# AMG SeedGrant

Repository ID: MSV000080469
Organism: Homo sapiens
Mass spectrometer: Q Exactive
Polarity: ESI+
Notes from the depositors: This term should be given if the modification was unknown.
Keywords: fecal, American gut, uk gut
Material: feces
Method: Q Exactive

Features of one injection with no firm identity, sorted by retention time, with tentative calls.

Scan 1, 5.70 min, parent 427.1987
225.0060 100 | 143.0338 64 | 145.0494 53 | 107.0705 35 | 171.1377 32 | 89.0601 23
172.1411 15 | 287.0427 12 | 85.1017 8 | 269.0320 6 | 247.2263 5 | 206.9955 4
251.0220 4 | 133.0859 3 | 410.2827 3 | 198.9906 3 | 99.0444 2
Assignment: Low-mass fragments fit 107.0705 C4H11O3+, 89.0601 C4H9O2+, 85.1017 C6H13+. No confident formula. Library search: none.

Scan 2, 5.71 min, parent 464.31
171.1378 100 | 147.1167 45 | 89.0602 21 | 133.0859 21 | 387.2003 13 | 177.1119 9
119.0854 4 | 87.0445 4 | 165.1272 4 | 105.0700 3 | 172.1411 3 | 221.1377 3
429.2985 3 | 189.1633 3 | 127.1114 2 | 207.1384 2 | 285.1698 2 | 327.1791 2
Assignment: Low-mass fragments fit 147.1167 C11H15+, 89.0602 C4H9O2+. No confident formula. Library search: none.

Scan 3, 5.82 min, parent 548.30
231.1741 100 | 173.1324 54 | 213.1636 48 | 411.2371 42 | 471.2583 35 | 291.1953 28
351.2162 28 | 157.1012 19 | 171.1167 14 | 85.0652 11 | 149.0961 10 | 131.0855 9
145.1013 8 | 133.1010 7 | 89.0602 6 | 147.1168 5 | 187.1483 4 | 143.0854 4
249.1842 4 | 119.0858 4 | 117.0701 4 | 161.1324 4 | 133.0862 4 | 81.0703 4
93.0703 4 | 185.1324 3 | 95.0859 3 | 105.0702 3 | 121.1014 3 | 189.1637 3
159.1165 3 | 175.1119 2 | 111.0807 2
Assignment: Low-mass fragments fit 173.1324 C13H17+, 171.1167 C13H15+, 157.1012 C12H13+. No confident formula. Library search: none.

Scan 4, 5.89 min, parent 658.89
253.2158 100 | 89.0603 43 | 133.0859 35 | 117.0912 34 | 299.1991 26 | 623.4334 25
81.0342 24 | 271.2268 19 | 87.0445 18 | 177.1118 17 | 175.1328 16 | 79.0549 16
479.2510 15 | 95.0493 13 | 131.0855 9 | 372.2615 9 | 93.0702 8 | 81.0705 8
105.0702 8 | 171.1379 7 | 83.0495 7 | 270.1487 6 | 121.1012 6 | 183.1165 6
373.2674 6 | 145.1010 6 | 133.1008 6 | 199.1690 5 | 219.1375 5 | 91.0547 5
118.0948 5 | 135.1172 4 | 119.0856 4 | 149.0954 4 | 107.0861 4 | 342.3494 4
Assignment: Low-mass fragments fit 117.0912 C6H13O2+, 89.0603 C4H9O2+, 81.0342 C5H5O+. No confident formula. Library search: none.

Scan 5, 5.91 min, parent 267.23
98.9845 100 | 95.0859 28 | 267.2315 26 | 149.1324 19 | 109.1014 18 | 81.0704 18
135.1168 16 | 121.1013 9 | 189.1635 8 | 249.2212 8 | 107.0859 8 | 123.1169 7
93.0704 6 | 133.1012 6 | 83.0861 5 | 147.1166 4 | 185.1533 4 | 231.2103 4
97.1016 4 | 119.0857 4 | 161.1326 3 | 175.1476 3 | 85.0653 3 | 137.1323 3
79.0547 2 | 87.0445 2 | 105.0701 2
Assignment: Low-mass fragments fit 149.1324 C11H17+, 135.1168 C10H15+, 121.1013 C9H13+. No confident formula. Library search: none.

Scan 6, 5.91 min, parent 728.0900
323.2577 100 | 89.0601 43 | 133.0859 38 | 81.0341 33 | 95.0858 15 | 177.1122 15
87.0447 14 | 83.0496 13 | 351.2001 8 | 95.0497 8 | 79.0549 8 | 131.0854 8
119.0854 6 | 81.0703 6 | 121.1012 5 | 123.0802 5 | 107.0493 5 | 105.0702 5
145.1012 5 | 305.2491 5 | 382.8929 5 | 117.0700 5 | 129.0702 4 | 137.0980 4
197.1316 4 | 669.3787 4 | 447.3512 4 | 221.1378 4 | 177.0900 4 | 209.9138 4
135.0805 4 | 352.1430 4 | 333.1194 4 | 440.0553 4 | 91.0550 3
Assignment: Low-mass fragments fit 95.0858 C7H11+, 89.0601 C4H9O2+, 81.0341 C5H5O+. No confident formula. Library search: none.

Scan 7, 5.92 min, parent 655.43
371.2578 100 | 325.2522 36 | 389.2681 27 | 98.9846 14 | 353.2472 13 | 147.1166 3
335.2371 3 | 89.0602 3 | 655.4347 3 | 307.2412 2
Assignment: No confident formula. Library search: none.

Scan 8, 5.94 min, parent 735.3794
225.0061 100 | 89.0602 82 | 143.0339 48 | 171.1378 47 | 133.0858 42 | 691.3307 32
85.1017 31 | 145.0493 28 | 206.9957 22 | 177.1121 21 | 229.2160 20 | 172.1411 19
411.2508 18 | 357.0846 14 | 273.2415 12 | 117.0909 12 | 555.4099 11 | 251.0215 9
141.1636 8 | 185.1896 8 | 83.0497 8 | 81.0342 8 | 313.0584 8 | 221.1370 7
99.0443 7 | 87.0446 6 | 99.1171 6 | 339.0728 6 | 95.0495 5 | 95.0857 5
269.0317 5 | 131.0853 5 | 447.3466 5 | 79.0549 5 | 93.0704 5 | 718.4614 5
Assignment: Low-mass fragments fit 141.1636 C10H21+, 89.0602 C4H9O2+, 85.1017 C6H13+. No confident formula. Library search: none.

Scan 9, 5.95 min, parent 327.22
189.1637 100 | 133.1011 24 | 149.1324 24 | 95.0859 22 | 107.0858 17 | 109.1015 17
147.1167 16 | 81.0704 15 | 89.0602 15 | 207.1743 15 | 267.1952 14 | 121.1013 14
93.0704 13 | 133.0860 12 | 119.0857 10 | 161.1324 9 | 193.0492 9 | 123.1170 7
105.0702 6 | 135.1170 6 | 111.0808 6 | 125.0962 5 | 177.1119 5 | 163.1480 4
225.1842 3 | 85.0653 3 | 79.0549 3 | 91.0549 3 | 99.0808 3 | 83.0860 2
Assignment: Low-mass fragments fit 149.1324 C11H17+, 107.0858 C8H11+, 95.0859 C7H11+. No confident formula. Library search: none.

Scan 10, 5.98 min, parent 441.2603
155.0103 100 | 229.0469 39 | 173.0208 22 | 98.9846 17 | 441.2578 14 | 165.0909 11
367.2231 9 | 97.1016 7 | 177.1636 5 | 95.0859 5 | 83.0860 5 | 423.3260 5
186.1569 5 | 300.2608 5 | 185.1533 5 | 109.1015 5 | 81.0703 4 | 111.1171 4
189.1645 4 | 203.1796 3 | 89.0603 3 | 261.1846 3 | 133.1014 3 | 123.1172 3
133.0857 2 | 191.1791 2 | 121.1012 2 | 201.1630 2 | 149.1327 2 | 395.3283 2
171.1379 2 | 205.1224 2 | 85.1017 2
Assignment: Low-mass fragments fit 97.1016 C7H13+, 95.0859 C7H11+, 83.0860 C6H11+. No confident formula. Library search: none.

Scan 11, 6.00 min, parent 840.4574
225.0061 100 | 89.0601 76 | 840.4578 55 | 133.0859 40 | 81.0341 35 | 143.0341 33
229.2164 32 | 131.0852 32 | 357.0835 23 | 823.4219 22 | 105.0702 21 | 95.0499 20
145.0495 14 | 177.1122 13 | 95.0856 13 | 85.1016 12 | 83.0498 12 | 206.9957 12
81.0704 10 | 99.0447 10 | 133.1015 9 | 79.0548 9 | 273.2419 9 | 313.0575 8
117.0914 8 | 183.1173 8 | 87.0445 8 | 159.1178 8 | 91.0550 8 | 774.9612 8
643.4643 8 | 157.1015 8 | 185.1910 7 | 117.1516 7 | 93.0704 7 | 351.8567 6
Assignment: Low-mass fragments fit 131.0852 C10H11+, 89.0601 C4H9O2+, 81.0341 C5H5O+. No confident formula. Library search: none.

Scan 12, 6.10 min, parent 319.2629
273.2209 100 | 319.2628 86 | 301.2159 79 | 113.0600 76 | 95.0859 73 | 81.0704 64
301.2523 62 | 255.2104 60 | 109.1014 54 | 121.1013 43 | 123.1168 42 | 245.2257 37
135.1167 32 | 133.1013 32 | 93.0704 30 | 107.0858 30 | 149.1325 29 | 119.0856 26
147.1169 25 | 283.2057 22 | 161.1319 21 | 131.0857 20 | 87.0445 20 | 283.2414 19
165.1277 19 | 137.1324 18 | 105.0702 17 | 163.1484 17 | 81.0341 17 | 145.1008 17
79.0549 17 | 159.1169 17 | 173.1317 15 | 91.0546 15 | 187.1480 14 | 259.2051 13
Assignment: Low-mass fragments fit 113.0600 C6H9O2+, 95.0859 C7H11+, 81.0704 C6H9+. No confident formula. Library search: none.

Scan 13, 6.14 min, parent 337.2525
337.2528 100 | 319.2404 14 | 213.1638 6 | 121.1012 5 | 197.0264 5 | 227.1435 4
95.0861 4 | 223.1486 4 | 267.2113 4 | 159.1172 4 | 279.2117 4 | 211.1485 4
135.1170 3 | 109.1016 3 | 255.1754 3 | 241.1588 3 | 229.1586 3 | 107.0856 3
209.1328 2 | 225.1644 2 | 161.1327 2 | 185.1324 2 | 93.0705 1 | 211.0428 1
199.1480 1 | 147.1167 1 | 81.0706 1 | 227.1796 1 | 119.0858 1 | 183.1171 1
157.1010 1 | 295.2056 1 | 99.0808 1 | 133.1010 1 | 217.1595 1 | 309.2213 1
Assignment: Low-mass fragments fit 159.1172 C12H15+, 121.1012 C9H13+, 95.0861 C7H11+. No confident formula. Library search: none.

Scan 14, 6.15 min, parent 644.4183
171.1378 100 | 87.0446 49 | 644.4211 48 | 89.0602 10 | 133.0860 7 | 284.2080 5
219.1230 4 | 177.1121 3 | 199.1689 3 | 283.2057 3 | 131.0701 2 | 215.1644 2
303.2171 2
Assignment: Low-mass fragments fit 89.0602 C4H9O2+, 87.0446 C4H7O2+. No confident formula. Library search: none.

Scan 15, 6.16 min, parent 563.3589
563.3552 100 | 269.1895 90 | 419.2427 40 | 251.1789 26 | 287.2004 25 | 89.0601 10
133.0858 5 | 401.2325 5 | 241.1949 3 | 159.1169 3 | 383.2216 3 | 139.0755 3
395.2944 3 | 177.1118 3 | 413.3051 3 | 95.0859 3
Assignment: Low-mass fragments fit 89.0601 C4H9O2+. No confident formula. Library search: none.

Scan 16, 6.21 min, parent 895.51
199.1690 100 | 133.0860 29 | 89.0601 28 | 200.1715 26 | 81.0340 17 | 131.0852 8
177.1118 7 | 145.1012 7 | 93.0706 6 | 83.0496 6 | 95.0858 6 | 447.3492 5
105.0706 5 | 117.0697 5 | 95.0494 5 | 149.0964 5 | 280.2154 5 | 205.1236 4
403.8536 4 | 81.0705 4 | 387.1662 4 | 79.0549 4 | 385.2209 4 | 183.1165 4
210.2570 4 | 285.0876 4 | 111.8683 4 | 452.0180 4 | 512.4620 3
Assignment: Low-mass fragments fit 131.0852 C10H11+, 89.0601 C4H9O2+, 81.0340 C5H5O+. No confident formula. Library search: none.
